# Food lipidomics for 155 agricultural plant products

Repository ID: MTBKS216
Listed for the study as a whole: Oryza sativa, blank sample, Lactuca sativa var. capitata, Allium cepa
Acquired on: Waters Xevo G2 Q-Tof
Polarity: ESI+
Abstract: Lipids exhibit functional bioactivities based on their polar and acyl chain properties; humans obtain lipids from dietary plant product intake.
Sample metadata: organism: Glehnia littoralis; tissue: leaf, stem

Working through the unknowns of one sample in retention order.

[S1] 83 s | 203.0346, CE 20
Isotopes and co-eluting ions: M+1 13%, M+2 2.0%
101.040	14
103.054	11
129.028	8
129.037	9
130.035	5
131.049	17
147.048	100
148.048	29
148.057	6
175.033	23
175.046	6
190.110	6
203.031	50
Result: By mass alone: 101.040 C8H5+. Formula: undetermined. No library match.

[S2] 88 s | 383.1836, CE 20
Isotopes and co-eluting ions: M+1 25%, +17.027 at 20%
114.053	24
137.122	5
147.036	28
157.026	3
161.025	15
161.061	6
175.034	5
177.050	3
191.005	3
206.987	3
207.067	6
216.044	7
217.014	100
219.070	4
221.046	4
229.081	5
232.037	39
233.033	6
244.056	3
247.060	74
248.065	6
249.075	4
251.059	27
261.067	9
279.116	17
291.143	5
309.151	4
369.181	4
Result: Best ion formula, uncertain: C23H27O5+.
Peak assignments: 232.037 C12H8O5+•; 247.060 C13H11O5+; 279.116 C22H15+

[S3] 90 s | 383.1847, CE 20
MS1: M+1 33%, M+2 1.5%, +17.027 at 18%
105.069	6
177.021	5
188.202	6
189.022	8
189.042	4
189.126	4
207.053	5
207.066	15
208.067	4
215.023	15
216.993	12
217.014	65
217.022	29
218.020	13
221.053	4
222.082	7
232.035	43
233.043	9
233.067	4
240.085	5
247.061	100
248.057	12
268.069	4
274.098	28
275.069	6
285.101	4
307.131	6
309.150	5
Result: Best ion formula, uncertain: C23H27O5+.
Peak assignments: 105.069 C8H9+; 207.066 C11H11O4+; 232.035 C12H8O5+•; 233.043 C12H9O5+; 247.061 C13H11O5+; 307.131 C20H19O3+ (loss of C3H8O2); 309.150 C20H21O3+ (loss of C3H6O2)

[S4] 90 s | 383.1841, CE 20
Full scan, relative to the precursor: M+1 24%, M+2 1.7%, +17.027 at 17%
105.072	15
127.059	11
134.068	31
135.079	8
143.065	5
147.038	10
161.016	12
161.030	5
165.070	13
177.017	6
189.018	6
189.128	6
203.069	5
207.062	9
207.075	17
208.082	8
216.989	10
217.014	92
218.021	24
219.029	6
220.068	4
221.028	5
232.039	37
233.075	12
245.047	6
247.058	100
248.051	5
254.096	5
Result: Best ion formula, uncertain: C23H27O5+.

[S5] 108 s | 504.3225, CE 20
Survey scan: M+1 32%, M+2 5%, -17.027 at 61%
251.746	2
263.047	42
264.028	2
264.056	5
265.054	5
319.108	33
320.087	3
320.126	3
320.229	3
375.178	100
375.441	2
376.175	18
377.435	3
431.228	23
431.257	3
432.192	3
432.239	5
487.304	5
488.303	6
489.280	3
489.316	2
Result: Best ion formula, uncertain: C29H47NO4P+. This scan alone may not settle the call. Some main peaks are unassigned, so the spectrum may be mixed.

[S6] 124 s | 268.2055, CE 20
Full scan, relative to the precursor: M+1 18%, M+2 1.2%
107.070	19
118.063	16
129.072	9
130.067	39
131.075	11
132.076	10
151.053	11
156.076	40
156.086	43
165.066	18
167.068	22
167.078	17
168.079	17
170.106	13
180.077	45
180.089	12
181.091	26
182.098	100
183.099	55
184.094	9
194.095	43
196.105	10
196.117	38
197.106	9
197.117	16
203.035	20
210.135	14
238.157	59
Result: Best ion formula, uncertain: C19H26N+. Some main peaks are unassigned, so the spectrum may be mixed.

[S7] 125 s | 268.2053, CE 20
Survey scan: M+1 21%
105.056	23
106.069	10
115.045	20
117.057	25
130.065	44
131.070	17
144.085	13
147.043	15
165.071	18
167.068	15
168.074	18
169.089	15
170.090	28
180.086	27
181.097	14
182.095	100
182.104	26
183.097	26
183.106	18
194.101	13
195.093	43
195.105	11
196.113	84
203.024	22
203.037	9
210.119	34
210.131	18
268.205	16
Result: Best ion formula, uncertain: C19H26N+. Some main peaks are unassigned, so the spectrum may be mixed.

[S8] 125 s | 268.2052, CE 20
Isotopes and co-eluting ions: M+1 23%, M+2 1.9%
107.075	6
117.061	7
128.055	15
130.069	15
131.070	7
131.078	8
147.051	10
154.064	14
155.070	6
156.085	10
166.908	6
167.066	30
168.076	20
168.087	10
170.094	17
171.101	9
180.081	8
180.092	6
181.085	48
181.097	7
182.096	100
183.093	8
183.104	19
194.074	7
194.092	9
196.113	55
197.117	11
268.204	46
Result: Best ion formula, uncertain: C19H26N+. This scan alone may not settle the call.
Peak assignments: 154.064 C11H8N+; 182.096 C13H12N+ (loss of C6H14); 183.104 C13H13N+•; 196.113 C14H14N+ (loss of C5H12); 268.204 C19H26N+ (precursor)

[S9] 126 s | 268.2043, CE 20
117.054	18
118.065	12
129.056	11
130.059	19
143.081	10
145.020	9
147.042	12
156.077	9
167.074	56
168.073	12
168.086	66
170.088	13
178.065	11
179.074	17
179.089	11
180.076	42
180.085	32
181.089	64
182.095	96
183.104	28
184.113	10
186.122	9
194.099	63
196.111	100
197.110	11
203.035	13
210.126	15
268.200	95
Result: By mass alone: 118.065 C8H8N+. Formula: undetermined. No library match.

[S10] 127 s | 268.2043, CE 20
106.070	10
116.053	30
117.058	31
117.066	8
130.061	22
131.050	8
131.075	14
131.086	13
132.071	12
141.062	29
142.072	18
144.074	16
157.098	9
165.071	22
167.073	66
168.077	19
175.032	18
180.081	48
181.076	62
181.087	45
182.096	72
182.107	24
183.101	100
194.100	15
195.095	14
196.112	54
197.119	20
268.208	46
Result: Best ion formula, uncertain: C19H26N+. Some main peaks are unassigned, so the spectrum may be mixed.

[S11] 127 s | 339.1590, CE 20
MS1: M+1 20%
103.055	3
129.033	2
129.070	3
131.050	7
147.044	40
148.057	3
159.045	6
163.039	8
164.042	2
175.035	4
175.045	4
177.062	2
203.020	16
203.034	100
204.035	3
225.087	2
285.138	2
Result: Tentatively Bergamottin, CC(C)=CCCC(C)=CCOc1c2ccoc2cc2oc(=O)ccc12 (C21H22O4, [M+H]+). This scan alone may not settle the call.
Peak assignments: 147.044 C9H7O2+; 163.039 C9H7O3+; 203.034 C11H7O4+
Chance of each structure for C21H22O4 [M+H]+: Bergamottin, CC(C)=CCCC(C)=CCOc1c2ccoc2cc2oc(=O)ccc12 (54%); CC(C)=CCCC(C)=CCOc1cc(=O)oc2cc3occc3cc12 (5%); C=CC(C)(CCC=C(C)C)Oc1c2ccoc2cc2oc(=O)ccc12 (5%); 8-geranyloxypsoralen, CC(C)=CCCC(C)=CCOc1c2occc2cc2ccc(=O)oc12 (4%); something else (32%)

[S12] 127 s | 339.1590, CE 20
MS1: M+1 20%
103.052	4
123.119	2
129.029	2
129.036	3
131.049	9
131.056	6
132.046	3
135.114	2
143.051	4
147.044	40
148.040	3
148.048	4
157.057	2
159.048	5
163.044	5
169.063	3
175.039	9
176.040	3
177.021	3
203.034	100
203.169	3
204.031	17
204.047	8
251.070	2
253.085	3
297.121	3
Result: Tentatively Bergamottin, CC(C)=CCCC(C)=CCOc1c2ccoc2cc2oc(=O)ccc12 (C21H22O4, [M+H]+). This scan alone may not settle the call.
Peak assignments: 131.049 C9H7O+; 147.044 C9H7O2+; 175.039 C10H7O3+; 203.034 C11H7O4+
Chance of each structure for C21H22O4 [M+H]+: Bergamottin, CC(C)=CCCC(C)=CCOc1c2ccoc2cc2oc(=O)ccc12 (54%); CC(C)=CCCC(C)=CCOc1cc(=O)oc2cc3occc3cc12 (5%); C=CC(C)(CCC=C(C)C)Oc1c2ccoc2cc2oc(=O)ccc12 (5%); 8-geranyloxypsoralen, CC(C)=CCCC(C)=CCOc1c2occc2cc2ccc(=O)oc12 (4%); something else (32%)

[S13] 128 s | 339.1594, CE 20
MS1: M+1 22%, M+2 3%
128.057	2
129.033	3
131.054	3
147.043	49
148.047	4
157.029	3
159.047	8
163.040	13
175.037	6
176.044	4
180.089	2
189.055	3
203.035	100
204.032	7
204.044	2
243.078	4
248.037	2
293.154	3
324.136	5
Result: Tentatively Bergamottin, CC(C)=CCCC(C)=CCOc1c2ccoc2cc2oc(=O)ccc12 (C21H22O4, [M+H]+). Class: Coumarins and derivatives.
Peak assignments: 147.043 C9H7O2+; 163.040 C9H7O3+; 203.035 C11H7O4+
Chance of each structure for C21H22O4 [M+H]+: Bergamottin, CC(C)=CCCC(C)=CCOc1c2ccoc2cc2oc(=O)ccc12 (58%); CC(C)=CCCC(C)=CCOc1cc(=O)oc2cc3occc3cc12 (6%); C=CC(C)(CCC=C(C)C)Oc1c2ccoc2cc2oc(=O)ccc12 (5%); 8-geranyloxypsoralen, CC(C)=CCCC(C)=CCOc1c2occc2cc2ccc(=O)oc12 (4%); something else (27%)

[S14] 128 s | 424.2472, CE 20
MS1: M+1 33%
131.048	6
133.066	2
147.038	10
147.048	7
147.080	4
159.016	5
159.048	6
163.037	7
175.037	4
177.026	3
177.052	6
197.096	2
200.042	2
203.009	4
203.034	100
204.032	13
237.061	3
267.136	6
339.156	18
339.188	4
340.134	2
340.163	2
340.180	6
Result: Best ion formula, uncertain: C26H34NO4+.
Peak assignments: 131.048 C9H7O+; 147.080 C10H11O+; 203.034 C11H7O4+; 267.136 C18H19O2+

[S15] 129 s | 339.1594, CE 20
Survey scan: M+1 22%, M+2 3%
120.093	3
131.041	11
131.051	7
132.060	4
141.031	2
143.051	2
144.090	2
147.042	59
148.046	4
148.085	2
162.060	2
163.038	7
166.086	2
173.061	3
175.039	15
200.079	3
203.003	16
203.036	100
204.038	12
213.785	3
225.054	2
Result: Composition C21H23O4+; not identified further. This scan alone may not settle the call. Some main peaks are unassigned, so the spectrum may be mixed.

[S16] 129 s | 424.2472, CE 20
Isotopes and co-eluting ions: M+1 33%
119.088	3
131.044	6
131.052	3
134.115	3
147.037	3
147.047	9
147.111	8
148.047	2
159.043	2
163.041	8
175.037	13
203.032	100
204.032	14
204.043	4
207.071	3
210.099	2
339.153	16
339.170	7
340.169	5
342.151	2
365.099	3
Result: Best ion formula, uncertain: C26H34NO4+. This scan alone may not settle the call.
Peak assignments: 203.032 C11H7O4+; 340.169 C24H22NO+ (loss of C2H12O3)

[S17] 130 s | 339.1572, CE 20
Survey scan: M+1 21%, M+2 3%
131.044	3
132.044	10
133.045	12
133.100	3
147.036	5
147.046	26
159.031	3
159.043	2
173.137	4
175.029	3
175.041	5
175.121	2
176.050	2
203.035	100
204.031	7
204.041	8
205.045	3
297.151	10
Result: [M+H]+ of C21H22O4; a weak lead is Bergamottin, CC(C)=CCCC(C)=CCOc1c2ccoc2cc2oc(=O)ccc12 or something close to it. This scan alone may not settle the call.
Peak assignments: 203.035 C11H7O4+
Chance of each structure for C21H22O4 [M+H]+: Bergamottin, CC(C)=CCCC(C)=CCOc1c2ccoc2cc2oc(=O)ccc12 (32%); C=CC(C)(CCC=C(C)C)Oc1c2ccoc2cc2oc(=O)ccc12 (8%); Archangelin, CC1=C(COc2c3ccoc3cc3oc(=O)ccc23)CCC(C)(C)C1 (7%); CC(C)=CCCC(C)=CCOc1cc(=O)oc2cc3occc3cc12 (5%); 8-geranyloxypsoralen, CC(C)=CCCC(C)=CCOc1c2occc2cc2ccc(=O)oc12 (4%); something else (44%)

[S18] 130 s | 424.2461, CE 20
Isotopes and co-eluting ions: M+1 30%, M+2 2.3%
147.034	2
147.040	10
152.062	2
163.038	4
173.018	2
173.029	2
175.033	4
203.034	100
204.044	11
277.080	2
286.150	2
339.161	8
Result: Best ion formula, uncertain: C26H34NO4+. This scan alone may not settle the call.
Peak assignments: 163.038 C9H7O3+; 203.034 C11H7O4+

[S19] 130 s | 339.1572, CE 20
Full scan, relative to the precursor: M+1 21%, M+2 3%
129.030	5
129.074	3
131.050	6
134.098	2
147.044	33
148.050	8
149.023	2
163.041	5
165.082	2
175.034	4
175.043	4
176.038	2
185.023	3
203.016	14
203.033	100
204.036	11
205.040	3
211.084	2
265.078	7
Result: [M+H]+ of C21H22O4; a weak lead is Bergamottin, CC(C)=CCCC(C)=CCOc1c2ccoc2cc2oc(=O)ccc12 or something close to it. This scan alone may not settle the call.
Peak assignments: 131.050 C9H7O+; 147.044 C9H7O2+; 203.033 C11H7O4+
Chance of each structure for C21H22O4 [M+H]+: Bergamottin, CC(C)=CCCC(C)=CCOc1c2ccoc2cc2oc(=O)ccc12 (32%); C=CC(C)(CCC=C(C)C)Oc1c2ccoc2cc2oc(=O)ccc12 (8%); Archangelin, CC1=C(COc2c3ccoc3cc3oc(=O)ccc23)CCC(C)(C)C1 (7%); CC(C)=CCCC(C)=CCOc1cc(=O)oc2cc3occc3cc12 (5%); 8-geranyloxypsoralen, CC(C)=CCCC(C)=CCOc1c2occc2cc2ccc(=O)oc12 (4%); something else (44%)
